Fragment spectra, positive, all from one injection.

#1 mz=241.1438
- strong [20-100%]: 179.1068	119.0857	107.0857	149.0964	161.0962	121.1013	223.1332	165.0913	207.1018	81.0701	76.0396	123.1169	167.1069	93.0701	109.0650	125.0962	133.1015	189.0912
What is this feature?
Mass differences fit H2O to 223.1332. Likely formula C13H20O4 ([M+H]+, ion C13H21O4+). Confidence 0.74. Elutes at 150 s.

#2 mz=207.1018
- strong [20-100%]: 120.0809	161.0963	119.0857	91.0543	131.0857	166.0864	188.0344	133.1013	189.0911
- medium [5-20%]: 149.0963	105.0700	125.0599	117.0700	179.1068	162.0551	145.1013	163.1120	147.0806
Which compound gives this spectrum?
Mass differences fit H2O to 189.0911, CO to 179.1068, CO2 to 163.1120, CH2O2 to 161.0963. Small ions: 131.0857 C10H11+, 119.0857 C9H11+, 91.0543 C7H7+. Commonly read as 91.0543 (benzyl or tropylium), though other structures fit. Formula: undetermined. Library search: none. Elutes at 152 s.

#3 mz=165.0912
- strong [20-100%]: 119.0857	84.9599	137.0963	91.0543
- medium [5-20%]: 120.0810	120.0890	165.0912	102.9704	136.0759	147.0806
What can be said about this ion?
Mass differences fit CO to 137.0963, CH2O2 to 119.0857. Small ions: 137.0963 C9H13O+, 119.0857 C9H11+, 91.0543 C7H7+. Commonly read as 91.0543 (benzyl or tropylium), though other structures fit. Formula: undetermined. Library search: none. Elutes at 152 s.

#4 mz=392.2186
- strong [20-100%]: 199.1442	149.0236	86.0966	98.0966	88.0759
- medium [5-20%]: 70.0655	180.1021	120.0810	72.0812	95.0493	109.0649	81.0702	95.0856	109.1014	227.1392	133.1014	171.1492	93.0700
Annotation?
Tentative composition C20H30N3O5+. Confidence 0.56. Elutes at 153 s.

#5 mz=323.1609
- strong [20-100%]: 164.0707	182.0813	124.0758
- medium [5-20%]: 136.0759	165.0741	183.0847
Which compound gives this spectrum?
Tentative composition C16H23N2O5+. Confidence 0.51. Elutes at 153 s.

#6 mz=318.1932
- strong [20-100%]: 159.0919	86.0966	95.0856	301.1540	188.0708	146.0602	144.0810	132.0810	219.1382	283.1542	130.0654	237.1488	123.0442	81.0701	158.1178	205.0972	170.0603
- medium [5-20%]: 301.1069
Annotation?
Small ions: 159.0919 C10H11N2+, 95.0856 C7H11+, 86.0966 C5H12N+. Commonly read as 159.0919 (tryptophan immonium), 86.0966 (leucine or isoleucine immonium), though other structures fit. Formula: undetermined. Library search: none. Elutes at 153 s.

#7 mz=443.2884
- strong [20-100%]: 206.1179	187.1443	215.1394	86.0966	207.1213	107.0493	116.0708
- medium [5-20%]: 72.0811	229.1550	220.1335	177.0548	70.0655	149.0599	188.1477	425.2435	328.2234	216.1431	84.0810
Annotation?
Likely formula C21H38N4O6 ([M+H]+, ion C21H39N4O6+). Confidence 0.80. Elutes at 154 s.

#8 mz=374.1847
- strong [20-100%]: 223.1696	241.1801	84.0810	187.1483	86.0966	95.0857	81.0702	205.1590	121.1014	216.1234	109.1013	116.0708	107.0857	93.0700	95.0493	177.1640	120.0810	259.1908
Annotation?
Small ions: 95.0857 C7H11+, 86.0966 C5H12N+, 84.0810 C5H10N+. Commonly read as 86.0966 (leucine or isoleucine immonium), 84.0810 (lysine or pipecolate immonium), though other structures fit. Formula: undetermined. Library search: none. Elutes at 156 s.

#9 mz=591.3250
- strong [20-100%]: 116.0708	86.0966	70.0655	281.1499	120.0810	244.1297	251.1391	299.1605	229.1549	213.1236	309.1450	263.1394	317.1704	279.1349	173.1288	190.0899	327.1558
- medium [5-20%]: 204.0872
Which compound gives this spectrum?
Likely formula C26H46N4O11 ([M+H]+, ion C26H47N4O11+). Confidence 0.73. Elutes at 156 s.

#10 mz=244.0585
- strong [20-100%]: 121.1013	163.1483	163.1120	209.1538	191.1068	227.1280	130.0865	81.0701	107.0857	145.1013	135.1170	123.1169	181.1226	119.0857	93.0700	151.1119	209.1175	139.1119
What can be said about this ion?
Composition C11H11NNaO4+; not identified further. Another ion of the same compound would help confirm this. Some main peaks are unassigned, so the spectrum may be mixed. Elutes at 156 s.

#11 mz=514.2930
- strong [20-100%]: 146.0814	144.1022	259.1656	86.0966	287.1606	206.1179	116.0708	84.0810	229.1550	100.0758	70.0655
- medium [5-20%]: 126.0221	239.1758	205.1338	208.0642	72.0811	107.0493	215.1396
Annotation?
Small ions: 146.0814 C6H12NO3+, 144.1022 C7H14NO2+, 86.0966 C5H12N+. Commonly read as 86.0966 (leucine or isoleucine immonium), though other structures fit. Formula: undetermined. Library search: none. Elutes at 157 s.

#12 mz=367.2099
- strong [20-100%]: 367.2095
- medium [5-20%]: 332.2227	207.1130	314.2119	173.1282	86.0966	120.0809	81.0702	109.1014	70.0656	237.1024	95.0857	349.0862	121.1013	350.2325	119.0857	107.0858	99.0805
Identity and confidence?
Small ions: 173.1282 C8H17N2O2+, 120.0809 C8H10N+, 86.0966 C5H12N+. Commonly read as 120.0809 (phenylalanine immonium), 86.0966 (leucine or isoleucine immonium), though other structures fit. Formula: undetermined. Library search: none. Elutes at 157 s.

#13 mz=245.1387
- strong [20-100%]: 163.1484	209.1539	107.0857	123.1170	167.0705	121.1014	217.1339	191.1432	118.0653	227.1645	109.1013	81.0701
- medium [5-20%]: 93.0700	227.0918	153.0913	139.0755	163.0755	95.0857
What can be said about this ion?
Tentative composition C12H21O5+. Confidence 0.74. Elutes at 158 s.

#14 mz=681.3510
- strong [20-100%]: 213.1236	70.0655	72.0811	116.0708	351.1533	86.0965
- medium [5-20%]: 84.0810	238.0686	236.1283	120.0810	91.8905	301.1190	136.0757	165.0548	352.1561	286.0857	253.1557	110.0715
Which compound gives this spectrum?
Small ions: 116.0708 C5H10NO2+, 72.0811 C4H10N+, 70.0655 C4H8N+. Commonly read as 70.0655 (proline immonium), though other structures fit. Formula: undetermined. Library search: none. Elutes at 158 s.

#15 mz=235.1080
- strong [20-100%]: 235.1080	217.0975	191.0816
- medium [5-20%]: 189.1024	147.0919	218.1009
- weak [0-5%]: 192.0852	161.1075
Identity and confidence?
Mass differences fit H2O to 217.0975, CH2O2 to 189.1024. Tentatively 4-(2-hydroxyethyl)-6,7-dimethyl-1H-quinoxaline-2,3-dione, Cc1cc2[nH]c(=O)c(=O)n(CCO)c2cc1C (C12H14N2O3, [M+H]+). Confidence 0.56. Elutes at 158 s.
Possible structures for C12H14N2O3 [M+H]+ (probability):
  4-(2-hydroxyethyl)-6,7-dimethyl-1H-quinoxaline-2,3-dione, Cc1cc2[nH]c(=O)c(=O)n(CCO)c2cc1C (56%)
  something else (44%)

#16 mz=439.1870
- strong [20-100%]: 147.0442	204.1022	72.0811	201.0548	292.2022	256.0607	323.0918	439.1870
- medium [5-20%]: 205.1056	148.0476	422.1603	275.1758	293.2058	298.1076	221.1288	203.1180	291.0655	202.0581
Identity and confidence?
Mass differences fit NH3 to 422.1603. Likely formula C24H26N2O6 ([M+H]+, ion C24H27N2O6+). Confidence 0.79. Elutes at 158 s.

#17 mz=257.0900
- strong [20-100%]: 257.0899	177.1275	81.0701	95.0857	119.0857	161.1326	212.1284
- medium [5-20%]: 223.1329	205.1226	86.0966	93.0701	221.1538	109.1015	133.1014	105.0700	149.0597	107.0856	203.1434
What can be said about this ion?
Likely formula C12H14N2O3 ([M+Na]+, ion C12H14N2NaO3+). Another ion of the same compound would help confirm this. Confidence 0.77. Elutes at 159 s.

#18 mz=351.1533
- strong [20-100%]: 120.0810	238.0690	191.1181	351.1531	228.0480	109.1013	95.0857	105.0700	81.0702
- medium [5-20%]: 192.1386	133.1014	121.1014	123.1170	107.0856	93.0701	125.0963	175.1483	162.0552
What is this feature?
Likely formula C15H24N2O6 ([M+Na]+, ion C15H24N2NaO6+). Another ion of the same compound would help confirm this. Confidence 0.83. Elutes at 159 s.

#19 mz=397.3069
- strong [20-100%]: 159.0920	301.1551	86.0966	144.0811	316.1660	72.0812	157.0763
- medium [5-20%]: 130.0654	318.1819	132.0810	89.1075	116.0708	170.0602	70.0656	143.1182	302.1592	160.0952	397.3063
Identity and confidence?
Likely formula C22H40N2O4 ([M+H]+, ion C22H41N2O4+). This scan alone may not settle the call. Confidence 0.81. Elutes at 159 s.

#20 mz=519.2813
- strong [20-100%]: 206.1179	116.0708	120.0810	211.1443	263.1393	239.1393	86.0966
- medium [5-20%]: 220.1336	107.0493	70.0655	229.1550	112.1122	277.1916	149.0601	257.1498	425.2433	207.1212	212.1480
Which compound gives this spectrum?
Likely formula C26H38N4O7 ([M+H]+, ion C26H39N4O7+). Confidence 0.84. Elutes at 160 s.

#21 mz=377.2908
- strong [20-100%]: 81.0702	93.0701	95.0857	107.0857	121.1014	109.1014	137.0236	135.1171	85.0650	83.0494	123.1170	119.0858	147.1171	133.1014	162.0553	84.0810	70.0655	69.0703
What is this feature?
Small ions: 95.0857 C7H11+, 93.0701 C7H9+, 81.0702 C6H9+. Formula: undetermined. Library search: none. Elutes at 160 s.

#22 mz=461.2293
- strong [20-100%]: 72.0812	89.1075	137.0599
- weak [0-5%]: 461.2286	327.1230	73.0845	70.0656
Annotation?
Tentative composition C24H33N2O7+. Another ion of the same compound would help confirm this. Confidence 0.82. Elutes at 160 s.

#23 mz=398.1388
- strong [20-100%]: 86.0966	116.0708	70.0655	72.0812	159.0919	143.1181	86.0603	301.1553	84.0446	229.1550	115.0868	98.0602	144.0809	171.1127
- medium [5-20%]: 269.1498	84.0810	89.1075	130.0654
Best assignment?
Tentative composition C17H24N3O6S+. Confidence 0.50. Elutes at 161 s.

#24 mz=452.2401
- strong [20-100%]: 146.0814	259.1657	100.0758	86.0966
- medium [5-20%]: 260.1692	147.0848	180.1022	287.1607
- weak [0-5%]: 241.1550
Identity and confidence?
Likely formula C22H33N3O7 ([M+H]+, ion C22H34N3O7+). Class: Carboxylic acids and derivatives. Confidence 0.90. Elutes at 161 s.

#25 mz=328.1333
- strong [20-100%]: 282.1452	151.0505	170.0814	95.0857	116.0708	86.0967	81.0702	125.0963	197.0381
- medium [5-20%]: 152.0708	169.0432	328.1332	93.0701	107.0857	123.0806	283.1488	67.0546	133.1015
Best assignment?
Small ions: 170.0814 C8H12NO3+, 116.0708 C5H10NO2+, 95.0857 C7H11+. Tentative formulas, best first: C14H22N3O4S+ (96% of fragment height). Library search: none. Elutes at 161 s.

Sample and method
Organism: Mus musculus
Instrument: Q Exactive
Material: feces
Method: C18 positive mode DDA Q Exactive
Study: Maternal Infant Mouse Antibiotics
Keywords: antibiotics, milk
